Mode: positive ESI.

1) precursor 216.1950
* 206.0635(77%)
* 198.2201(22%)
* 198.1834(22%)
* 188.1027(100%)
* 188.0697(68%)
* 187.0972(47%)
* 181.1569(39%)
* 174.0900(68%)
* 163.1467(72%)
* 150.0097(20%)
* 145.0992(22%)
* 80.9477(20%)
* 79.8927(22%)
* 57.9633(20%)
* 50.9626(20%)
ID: The ion is C12H26NO2+. RT 6.0 min.

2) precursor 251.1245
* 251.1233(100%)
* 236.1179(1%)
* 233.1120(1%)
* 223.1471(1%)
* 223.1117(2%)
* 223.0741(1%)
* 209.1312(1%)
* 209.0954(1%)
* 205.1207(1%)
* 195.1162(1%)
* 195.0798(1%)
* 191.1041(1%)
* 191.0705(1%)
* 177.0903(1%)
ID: Best ion formula, uncertain: C12H20NaO4+. This scan alone may not settle the call. RT 5.7 min.

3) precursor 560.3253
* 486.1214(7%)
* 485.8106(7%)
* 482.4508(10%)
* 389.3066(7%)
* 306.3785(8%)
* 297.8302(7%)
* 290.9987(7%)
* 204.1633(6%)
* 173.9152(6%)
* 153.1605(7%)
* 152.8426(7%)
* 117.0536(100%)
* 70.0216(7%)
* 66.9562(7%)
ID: C24H50NO13+; most likely C24H46O13 as [M+NH4]+. No structure assigned. This scan alone may not settle the call. RT 5.1 min.
Ranked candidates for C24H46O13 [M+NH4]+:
- CCOC(=O)CCOCCOCCOCCOCCOCCOCCOCCOCCOCC(=O)OC: 9%
- COC(=O)CCCOCCOCCOCCOCCOCCOCCOCCOCCOCC(=O)OC (in silico): 4%
- COC(=O)COCCOCCOCCOCCOCCOCCOCCOCCOCCOCC(C)=O (in silico): 3%
- none of these: 84%

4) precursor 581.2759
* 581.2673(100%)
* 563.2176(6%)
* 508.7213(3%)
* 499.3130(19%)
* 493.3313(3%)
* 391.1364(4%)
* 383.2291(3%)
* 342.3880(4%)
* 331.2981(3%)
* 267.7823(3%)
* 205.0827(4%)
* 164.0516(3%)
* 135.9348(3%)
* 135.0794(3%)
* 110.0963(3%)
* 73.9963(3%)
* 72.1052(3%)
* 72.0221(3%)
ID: By mass alone: 135.0794 C9H11O+. RT 5.3 min.

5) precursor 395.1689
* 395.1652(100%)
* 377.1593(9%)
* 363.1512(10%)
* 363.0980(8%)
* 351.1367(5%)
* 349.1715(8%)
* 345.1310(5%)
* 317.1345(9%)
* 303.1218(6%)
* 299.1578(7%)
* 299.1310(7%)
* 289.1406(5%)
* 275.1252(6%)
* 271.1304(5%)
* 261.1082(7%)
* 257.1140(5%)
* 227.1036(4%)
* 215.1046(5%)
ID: C20H27O8+; most likely C20H26O8 as [M+H]+. No structure assigned. RT 5.7 min.

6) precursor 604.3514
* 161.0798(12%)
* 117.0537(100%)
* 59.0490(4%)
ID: Best ion formula, uncertain: C26H54NO14+. Another ion of the same compound would help confirm this. RT 5.2 min.

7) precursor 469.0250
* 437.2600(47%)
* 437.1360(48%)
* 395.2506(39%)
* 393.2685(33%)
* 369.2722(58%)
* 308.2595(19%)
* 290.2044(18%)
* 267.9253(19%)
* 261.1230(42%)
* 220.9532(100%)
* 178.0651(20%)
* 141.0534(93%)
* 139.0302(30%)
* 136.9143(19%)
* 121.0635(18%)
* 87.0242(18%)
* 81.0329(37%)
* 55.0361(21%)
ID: By mass alone: 141.0534 C7H9O3+, 121.0635 C8H9O+, 81.0329 C5H5O+. RT 5.6 min.

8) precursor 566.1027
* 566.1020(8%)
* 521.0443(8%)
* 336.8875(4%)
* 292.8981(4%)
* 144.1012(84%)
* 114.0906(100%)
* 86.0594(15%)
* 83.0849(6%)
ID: By mass alone: 144.1012 C7H14NO2+, 114.0906 C6H12NO+, 86.0594 C4H8NO+. RT 5.5 min.

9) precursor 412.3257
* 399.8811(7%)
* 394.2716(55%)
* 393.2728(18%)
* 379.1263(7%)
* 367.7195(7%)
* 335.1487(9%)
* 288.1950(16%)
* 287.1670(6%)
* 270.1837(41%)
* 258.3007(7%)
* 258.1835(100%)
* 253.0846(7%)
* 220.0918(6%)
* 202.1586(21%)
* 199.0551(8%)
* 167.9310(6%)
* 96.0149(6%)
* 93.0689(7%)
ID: Best ion formula, uncertain: C20H46NO7+. This scan alone may not settle the call. RT 5.8 min.

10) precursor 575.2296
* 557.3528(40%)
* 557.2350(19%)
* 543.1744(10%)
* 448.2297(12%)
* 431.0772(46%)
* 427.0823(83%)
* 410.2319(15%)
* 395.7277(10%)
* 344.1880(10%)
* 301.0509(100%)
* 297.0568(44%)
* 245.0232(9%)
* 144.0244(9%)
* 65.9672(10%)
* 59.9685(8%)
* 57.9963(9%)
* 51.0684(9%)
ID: Tentatively Triethyl citrate, CCOC(=O)CC(O)(CC(=O)OCC)C(=O)OCC or a related isomer (C12H20O7, [2M+Na]+). Another ion of the same compound would help confirm this. RT 6.1 min.

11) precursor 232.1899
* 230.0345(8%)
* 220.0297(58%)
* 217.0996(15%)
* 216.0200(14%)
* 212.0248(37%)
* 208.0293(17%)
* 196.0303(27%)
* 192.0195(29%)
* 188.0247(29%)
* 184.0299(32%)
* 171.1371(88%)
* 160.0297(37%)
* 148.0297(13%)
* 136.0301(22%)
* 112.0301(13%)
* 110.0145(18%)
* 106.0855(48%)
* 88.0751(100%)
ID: The ion is C12H26NO3+. This scan alone may not settle the call. RT 5.7 min.

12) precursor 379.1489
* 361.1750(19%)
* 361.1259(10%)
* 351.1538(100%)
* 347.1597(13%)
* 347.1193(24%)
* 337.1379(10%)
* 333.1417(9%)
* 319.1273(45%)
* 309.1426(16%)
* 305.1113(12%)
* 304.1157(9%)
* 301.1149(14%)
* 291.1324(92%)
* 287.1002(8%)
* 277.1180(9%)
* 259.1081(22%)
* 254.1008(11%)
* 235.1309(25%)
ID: Best ion formula, uncertain: C18H23N2O7+. RT 5.2 min.

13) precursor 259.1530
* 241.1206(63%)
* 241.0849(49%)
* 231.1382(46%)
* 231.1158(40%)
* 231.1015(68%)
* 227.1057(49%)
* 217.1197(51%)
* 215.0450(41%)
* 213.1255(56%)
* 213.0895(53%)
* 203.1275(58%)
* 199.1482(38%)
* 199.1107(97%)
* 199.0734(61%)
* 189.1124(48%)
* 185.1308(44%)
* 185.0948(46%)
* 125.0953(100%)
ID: The ion is C13H23O5+. This scan alone may not settle the call. RT 5.7 min.

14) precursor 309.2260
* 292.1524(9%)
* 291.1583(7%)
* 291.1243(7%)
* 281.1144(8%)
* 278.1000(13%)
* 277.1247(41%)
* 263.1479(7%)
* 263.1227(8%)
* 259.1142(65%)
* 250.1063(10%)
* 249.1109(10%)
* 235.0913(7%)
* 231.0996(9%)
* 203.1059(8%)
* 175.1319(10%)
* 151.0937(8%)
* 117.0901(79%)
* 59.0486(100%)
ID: [M+H]+ of C15H32O6; probably PPG (5), CC(O)COC(C)COC(C)COC(C)COC(C)CO or a near isomer. Class: Organooxygen compounds. RT 4.9 min.
Ranked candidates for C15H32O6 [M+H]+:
- PPG (5), CC(O)COC(C)COC(C)COC(C)COC(C)CO: 43%
- CC(O)COC(C)COCC(C)OCC(C)OCC(C)O: 7%
- CC(O)COCC(C)OC(C)COCC(C)OC(C)CO: 3%
- none of these: 47%

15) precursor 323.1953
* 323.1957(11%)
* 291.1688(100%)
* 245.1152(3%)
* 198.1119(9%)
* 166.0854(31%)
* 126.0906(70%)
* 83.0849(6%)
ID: The ion is C17H27N2O4+. This scan alone may not settle the call. RT 5.2 min.

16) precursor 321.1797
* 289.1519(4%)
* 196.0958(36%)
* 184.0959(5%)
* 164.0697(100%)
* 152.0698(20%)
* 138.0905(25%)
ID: The ion is C17H25N2O4+. This scan alone may not settle the call. RT 5.2 min.

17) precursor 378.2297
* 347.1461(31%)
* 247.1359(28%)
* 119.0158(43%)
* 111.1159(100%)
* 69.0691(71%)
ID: The ion is C18H36NO5S+. This scan alone may not settle the call. RT 6.1 min.

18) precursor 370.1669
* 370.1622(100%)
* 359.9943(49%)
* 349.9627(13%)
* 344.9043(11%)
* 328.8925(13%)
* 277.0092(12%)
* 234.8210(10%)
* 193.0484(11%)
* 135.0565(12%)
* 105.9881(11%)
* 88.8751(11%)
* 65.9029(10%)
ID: Best ion formula, uncertain: C18H28NO5S+. This scan alone may not settle the call. RT 5.3 min.

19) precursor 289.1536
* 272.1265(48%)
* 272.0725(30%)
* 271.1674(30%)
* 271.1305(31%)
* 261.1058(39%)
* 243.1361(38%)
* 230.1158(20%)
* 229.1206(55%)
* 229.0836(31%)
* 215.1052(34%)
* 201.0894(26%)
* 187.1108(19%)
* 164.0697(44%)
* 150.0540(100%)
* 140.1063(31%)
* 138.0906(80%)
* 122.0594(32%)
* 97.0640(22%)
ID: The ion is C16H21N2O3+. This scan alone may not settle the call. RT 6.0 min.

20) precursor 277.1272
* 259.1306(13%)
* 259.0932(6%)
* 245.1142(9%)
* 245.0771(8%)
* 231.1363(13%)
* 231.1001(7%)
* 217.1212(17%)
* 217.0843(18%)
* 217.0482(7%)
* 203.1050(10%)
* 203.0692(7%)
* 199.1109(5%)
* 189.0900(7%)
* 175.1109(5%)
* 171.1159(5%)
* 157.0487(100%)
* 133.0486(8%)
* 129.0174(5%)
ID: [M+H]+ of C12H20O7; probably Triethyl citrate, CCOC(=O)CC(O)(CC(=O)OCC)C(=O)OCC or a near isomer. RT 6.0 min.
Ranked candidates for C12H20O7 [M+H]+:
- Triethyl citrate, CCOC(=O)CC(O)(CC(=O)OCC)C(=O)OCC: 35%
- triethyl 1-hydroxypropane-1,2,3-tricarboxylate, CCOC(=O)CC(C(=O)OCC)C(O)C(=O)OCC: 3%
- none of these: 62%

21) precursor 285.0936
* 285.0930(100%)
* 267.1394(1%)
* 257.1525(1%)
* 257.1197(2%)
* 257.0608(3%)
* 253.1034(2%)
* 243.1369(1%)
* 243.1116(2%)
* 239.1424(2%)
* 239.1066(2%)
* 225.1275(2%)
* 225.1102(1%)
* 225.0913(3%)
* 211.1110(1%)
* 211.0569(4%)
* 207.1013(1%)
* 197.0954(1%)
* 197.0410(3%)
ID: Probably not a sample metabolite as such: calcium adduct ion, CaC11H21N2O2S+. RT 5.1 min.

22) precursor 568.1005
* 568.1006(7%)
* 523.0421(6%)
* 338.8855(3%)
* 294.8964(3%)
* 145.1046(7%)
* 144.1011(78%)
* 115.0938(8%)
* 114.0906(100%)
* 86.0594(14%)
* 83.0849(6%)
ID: By mass alone: 144.1011 C7H14NO2+, 114.0906 C6H12NO+, 86.0594 C4H8NO+. RT 5.5 min.

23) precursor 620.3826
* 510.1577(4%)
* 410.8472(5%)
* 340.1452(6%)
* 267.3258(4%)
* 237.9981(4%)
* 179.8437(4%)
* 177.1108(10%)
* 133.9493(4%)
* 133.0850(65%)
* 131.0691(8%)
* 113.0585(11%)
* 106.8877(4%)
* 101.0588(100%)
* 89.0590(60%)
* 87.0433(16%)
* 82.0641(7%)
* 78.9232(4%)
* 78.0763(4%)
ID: [M+NH4]+ of C27H54O14; best candidate, uncertain: CCOC(=O)CCOCCOCCOCCOCCOCCOCCOCCOCCOCCOCCOCCO. RT 5.2 min.
Ranked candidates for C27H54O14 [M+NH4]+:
- CCOC(=O)CCOCCOCCOCCOCCOCCOCCOCCOCCOCCOCCOCCO: 50%
- CCC(=O)OCCOCCOCCOCCOCCOCCOCCOCCOCCOCCOCCOCCO (in silico): 3%
- none of these: 47%

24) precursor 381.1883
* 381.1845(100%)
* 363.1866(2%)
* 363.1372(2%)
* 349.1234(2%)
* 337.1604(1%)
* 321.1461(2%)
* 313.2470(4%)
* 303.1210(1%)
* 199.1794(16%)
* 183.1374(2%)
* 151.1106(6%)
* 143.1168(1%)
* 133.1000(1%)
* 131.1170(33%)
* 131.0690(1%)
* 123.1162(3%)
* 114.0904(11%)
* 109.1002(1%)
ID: Best ion formula, uncertain: C18H30NaO7+. This scan alone may not settle the call. RT 5.9 min.

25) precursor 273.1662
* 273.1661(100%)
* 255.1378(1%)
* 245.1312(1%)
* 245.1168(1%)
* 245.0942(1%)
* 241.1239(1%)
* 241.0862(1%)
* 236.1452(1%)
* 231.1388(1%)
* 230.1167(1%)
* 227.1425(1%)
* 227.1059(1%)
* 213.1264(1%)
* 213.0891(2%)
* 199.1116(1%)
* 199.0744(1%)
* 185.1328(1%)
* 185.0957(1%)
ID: The ion is C12H26NaO5+. Another ion of the same compound would help confirm this. RT 5.1 min.

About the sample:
Source given for the study: environmental samples
Instrument: LTQ Orbitrap Elite
Run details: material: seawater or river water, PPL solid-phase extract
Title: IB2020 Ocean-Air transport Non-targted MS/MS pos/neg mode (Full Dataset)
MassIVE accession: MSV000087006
